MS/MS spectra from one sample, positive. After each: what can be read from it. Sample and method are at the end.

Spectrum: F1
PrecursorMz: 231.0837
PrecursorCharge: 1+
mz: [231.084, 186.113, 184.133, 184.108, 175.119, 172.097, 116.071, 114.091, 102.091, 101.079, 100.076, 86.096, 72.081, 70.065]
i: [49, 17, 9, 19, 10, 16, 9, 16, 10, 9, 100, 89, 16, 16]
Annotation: By mass alone: 100.076 C5H10NO+, 72.081 C4H10N+, 70.065 C4H8N+. Commonly read as 70.065 (proline immonium), though other structures fit. Eluted at 0.3 min.

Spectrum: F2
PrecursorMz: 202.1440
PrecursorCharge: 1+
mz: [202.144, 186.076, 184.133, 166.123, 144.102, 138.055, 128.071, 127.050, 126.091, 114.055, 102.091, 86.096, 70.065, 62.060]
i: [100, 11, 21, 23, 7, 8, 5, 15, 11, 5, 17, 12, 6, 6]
label: ["precursor", null, "C10H18NO2+ (H2O lost)", "C10H16NO+ (2 H2O lost)", "C7H14NO2+ (C3H6O lost)", null, "C6H10NO2+ (C4H10O lost)", null, "C7H12NO+ (C3H8O2 lost)", "C5H8NO2+ (C5H12O lost)", "C5H12NO+", "C5H12N+", "C4H8N+", "C2H8NO+"]
Annotation: Likely formula C10H19NO3 ([M+H]+, ion C10H20NO3+). Eluted at 0.4 min.
Structure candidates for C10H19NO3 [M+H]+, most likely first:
- CC(=O)CC(C)NC(C(=O)O)C(C)C, p=0.21
- other, p=0.79

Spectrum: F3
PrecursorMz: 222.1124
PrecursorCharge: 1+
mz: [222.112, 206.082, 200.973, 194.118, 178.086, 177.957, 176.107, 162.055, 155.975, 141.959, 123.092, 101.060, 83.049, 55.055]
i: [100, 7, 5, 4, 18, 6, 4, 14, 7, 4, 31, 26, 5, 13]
label: ["precursor", "C11H12NO3+ (CH4 lost)", null, "C11H16NO2+ (CO lost)", "C10H12NO2+ (C2H4O lost)", null, "C11H14NO+ (CH2O2 lost)", "C9H8NO2+ (C3H8O lost)", null, null, null, "C5H9O2+", "C5H7O+", "C4H7+"]
Annotation: Likely formula C12H15NO3 ([M+H]+, ion C12H16NO3+). This scan alone may not settle the call. Eluted at 0.4 min.

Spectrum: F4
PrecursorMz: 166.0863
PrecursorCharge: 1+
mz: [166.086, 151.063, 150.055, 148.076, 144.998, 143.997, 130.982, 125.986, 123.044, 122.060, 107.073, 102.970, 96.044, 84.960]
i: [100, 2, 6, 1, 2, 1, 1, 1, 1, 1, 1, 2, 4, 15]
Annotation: Ion formula C9H12NO2+; adduct and structure open. Eluted at 0.3 min.

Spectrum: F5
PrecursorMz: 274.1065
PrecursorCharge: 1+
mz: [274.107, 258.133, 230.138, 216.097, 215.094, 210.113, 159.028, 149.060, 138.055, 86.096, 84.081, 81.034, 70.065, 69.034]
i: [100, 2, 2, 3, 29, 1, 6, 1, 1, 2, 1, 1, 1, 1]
label: ["precursor", null, null, null, "C13H13NO2+•", null, null, null, null, null, null, "C5H5O+", "C4H8N+", null]
Annotation: Tentative composition C15H16NO4+. This scan alone may not settle the call. Eluted at 0.4 min.

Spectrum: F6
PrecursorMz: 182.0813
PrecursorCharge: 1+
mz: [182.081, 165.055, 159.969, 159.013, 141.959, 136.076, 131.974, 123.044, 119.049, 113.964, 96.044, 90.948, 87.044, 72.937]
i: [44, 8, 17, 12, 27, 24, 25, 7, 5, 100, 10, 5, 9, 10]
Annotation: Ion formula C9H12NO3+; adduct and structure open. Some main peaks are unassigned, so the spectrum may be mixed. Eluted at 0.3 min.

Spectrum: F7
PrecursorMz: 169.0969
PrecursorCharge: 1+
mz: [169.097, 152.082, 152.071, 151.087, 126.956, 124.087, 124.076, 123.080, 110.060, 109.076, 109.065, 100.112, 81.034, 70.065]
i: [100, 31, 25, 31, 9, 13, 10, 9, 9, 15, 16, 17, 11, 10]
label: ["precursor", null, "C8H10NO2+ (NH3 lost)", "C8H11N2O+ (H2O lost)", null, null, "C7H10NO+ (CH3NO lost)", null, "C6H8NO+ (C2H5NO lost)", "C6H9N2+ (C2H4O2 lost)", "C7H9O+ (CH4N2O lost)", null, "C5H5O+ (C3H8N2O lost)", "C4H8N+ (C4H5NO2 lost)"]
Annotation: Likely formula C8H12N2O2 ([M+H]+, ion C8H13N2O2+). Eluted at 0.4 min.

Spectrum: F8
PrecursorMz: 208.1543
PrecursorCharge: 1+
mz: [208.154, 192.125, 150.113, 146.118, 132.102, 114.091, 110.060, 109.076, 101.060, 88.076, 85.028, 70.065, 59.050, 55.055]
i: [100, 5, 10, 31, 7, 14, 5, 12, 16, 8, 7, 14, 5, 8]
label: ["precursor", null, "C6H16NO3+ (C3H6O lost)", "C7H16NO2+ (C2H6O2 lost)", "C6H14NO2+ (C3H8O2 lost)", "C6H12NO+ (C3H10O3 lost)", "C6H8NO+ (C3H14O3 lost)", null, "C5H9O2+", "C4H10NO+", "C4H5O2+", "C4H8N+", "C3H7O+", "C4H7+"]
Annotation: Tentative composition C9H22NO4+. Eluted at 0.3 min.

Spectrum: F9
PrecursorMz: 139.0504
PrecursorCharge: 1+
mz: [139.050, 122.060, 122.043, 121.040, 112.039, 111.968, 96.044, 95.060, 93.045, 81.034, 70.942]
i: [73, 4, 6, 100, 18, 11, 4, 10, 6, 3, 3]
label: ["precursor", null, null, "C6H5N2O+ (H2O lost)", "C5H6NO2+ (HCN lost)", null, "C5H6NO+ (HNCO lost)", "C5H7N2+ (CO2 lost)", "C5H5N2+ (CH2O2 lost)", null, null]
Annotation: [M+H]+ of C6H6N2O2, probably Urocanic acid, O=C(O)C=Cc1cnc[nH]1. Eluted at 0.3 min.
Structure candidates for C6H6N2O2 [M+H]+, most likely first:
- Urocanic acid, O=C(O)C=Cc1cnc[nH]1, p=0.87
- other, p=0.13

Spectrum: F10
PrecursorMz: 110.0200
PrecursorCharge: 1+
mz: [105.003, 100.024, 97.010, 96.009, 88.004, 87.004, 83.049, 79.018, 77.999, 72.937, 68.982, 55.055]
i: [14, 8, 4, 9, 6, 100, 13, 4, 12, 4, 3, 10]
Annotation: Probably not a sample metabolite as such: magnesium adduct ion, MgC2H4N3O+. This scan alone may not settle the call. Eluted at 0.4 min.

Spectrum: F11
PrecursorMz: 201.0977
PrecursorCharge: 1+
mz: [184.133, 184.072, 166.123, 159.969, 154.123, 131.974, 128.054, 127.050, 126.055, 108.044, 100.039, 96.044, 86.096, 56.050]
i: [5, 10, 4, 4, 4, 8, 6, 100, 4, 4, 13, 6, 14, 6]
label: [null, "C7H10N3O3+ (NH3 lost)", null, null, null, null, null, "C5H7N2O2+ (C2H6N2O lost)", null, null, "C4H6NO2+", "C5H6NO+", "C5H12N+", "C3H6N+"]
Annotation: Tentative composition C7H13N4O3+. Eluted at 0.4 min.

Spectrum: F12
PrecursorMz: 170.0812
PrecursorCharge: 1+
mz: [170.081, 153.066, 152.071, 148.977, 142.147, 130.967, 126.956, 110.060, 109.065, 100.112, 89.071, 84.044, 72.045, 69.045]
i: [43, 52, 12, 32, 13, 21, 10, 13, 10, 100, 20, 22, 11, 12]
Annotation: Ion formula C8H12NO3+; adduct and structure open. Some main peaks are unassigned, so the spectrum may be mixed. Eluted at 0.4 min.

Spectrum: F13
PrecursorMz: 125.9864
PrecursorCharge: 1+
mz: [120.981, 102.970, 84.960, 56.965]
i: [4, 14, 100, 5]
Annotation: Probably not a sample metabolite as such: calcium adduct ion, CaC3H4NO2+. Eluted at 0.4 min.

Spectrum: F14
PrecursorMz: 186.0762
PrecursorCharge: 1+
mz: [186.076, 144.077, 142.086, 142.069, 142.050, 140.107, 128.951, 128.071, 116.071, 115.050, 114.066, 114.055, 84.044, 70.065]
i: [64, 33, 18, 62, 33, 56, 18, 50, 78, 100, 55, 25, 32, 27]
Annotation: Ion formula C8H12NO4+; adduct and structure open. This scan alone may not settle the call. Eluted at 0.3 min.

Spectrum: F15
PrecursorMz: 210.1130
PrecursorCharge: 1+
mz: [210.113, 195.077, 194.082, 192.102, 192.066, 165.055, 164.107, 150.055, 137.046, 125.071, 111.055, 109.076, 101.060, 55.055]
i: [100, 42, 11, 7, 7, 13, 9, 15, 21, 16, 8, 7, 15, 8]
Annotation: Likely formula C11H15NO3 ([M+H]+, ion C11H16NO3+). Eluted at 0.4 min.

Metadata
Organism: Homo sapiens
Mass spectrometer: Q Exactive
Clinical group: schizophrenia
Method: positive mode, Q Exactive
Material: stool
Title: Schizophrenia and aging study
Repository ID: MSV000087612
